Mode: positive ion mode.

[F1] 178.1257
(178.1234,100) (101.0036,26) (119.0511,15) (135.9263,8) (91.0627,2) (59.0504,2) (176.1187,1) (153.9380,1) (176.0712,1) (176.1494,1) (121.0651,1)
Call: Ion formula probably C11H16NO+. tR 15.5 min.

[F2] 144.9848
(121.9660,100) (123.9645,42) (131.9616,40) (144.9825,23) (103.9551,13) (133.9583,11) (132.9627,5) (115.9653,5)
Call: Reads as inorganic or metal-containing ion. Estimated probability 0.80. tR 15.7 min.

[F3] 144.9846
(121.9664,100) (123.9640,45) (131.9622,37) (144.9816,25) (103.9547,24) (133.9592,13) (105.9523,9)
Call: Reads as inorganic or metal-containing ion. Estimated probability 0.80. tR 15.6 min.

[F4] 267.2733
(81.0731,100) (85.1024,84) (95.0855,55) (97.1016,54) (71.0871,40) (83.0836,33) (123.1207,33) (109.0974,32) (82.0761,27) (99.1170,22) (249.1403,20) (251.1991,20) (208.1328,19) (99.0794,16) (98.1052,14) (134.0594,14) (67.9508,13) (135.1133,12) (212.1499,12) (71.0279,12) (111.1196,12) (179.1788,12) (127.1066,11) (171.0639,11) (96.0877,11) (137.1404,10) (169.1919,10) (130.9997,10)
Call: Formula: undetermined. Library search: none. tR 15.3 min.

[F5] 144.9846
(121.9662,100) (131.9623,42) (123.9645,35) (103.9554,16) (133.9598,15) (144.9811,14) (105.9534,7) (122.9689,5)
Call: Reads as inorganic or metal-containing ion. Estimated probability 0.80. tR 15.6 min.

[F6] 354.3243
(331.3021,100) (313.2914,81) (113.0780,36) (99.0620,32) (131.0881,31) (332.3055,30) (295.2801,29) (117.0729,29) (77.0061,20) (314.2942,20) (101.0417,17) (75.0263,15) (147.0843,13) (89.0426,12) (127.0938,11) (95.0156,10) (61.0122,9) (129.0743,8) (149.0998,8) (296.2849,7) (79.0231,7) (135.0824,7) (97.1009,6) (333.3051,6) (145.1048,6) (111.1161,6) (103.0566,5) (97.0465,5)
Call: By mass alone: 111.1161 C8H15+, 97.1009 C7H13+. Formula: undetermined. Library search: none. tR 15.5 min.

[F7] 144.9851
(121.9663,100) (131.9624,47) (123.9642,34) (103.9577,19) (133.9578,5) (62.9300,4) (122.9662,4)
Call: Reads as inorganic or metal-containing ion. Estimated probability 0.80. tR 15.3 min.

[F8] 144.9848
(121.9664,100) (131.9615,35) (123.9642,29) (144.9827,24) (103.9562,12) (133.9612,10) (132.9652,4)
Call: Probably not a sample metabolite as such: chromium adduct ion, CrC2H7NO3+. A better scan would help confirm this. Estimated probability 0.70. tR 15.6 min.

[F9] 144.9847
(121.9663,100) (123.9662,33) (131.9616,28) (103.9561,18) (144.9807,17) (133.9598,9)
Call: Reads as inorganic or metal-containing ion. Estimated probability 0.80. tR 15.6 min.

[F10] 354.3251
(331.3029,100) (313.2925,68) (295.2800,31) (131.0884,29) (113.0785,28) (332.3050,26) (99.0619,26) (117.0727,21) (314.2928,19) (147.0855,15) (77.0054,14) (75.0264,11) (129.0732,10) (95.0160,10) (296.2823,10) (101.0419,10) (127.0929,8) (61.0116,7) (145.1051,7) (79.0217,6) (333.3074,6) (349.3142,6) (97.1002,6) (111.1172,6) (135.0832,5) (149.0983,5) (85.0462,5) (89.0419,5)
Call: By mass alone: 111.1172 C8H15+, 97.1002 C7H13+. Formula: undetermined. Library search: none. tR 15.4 min.

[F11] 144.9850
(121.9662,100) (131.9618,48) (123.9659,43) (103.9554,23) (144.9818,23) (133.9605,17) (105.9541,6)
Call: Reads as inorganic or metal-containing ion. Estimated probability 0.80. tR 15.7 min.

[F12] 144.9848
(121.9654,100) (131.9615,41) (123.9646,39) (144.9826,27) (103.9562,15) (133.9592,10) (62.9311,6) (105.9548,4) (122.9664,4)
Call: Reads as inorganic or metal-containing ion. Estimated probability 0.80. tR 15.6 min.

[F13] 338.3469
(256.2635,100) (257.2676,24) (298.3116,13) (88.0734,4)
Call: Likely N-cyclohexylhexadecanamide, CCCCCCCCCCCCCCCC(=O)NC1CCCCC1 or a close isomer (C22H43NO, [M+H]+). Class: Fatty Acyls. Estimated probability 0.74. tR 15.5 min.
Possible structures for C22H43NO [M+H]+ (probability): N-cyclohexylhexadecanamide, CCCCCCCCCCCCCCCC(=O)NC1CCCCC1, p=0.74; not listed, p=0.26
Peak assignments: 256.2635 C16H34NO+; 298.3116 C19H40NO+

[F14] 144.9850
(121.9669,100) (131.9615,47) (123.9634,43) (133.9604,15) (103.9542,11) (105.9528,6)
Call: Reads as inorganic or metal-containing ion. Estimated probability 0.80. tR 15.5 min.

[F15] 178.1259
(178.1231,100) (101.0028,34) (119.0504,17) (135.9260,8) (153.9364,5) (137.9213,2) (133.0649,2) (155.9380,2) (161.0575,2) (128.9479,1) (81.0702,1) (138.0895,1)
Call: Ion formula probably C11H16NO+. tR 15.5 min.

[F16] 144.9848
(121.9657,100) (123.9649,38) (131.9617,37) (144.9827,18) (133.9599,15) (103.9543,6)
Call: Reads as inorganic or metal-containing ion. Estimated probability 0.80. tR 15.6 min.

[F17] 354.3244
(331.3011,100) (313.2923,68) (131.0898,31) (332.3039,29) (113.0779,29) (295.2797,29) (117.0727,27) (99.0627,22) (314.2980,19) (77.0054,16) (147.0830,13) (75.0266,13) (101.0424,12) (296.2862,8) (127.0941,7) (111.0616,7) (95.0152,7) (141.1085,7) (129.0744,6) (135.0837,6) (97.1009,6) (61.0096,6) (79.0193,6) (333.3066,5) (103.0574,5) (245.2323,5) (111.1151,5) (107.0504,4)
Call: By mass alone: 97.1009 C7H13+, 79.0193 C5H3O+. Formula: undetermined. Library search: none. tR 15.6 min.

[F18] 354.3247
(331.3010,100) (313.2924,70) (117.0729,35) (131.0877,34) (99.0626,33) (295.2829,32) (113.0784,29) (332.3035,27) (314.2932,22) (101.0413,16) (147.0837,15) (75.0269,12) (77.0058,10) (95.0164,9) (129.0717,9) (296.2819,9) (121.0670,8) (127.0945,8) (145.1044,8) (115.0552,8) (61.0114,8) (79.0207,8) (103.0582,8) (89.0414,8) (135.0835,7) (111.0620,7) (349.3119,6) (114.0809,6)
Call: By mass alone: 115.0552 C9H7+. Formula: undetermined. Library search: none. tR 15.5 min.

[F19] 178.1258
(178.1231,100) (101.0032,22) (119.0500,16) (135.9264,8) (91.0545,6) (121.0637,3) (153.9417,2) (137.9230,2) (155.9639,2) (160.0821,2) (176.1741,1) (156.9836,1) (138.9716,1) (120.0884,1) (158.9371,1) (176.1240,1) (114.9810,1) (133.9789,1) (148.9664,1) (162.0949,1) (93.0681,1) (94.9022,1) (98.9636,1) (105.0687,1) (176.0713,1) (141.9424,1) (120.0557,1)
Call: Ion formula probably C11H16NO+. tR 15.6 min.

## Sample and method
Mass spectrometer: Maxis II HD Bruker q-TOF
This injection: method: filtering window 4 Da; material: NIH natural products library plate 15
Project: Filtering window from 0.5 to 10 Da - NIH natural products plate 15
Tags: Spectral libraries, Filtering windows, NIH
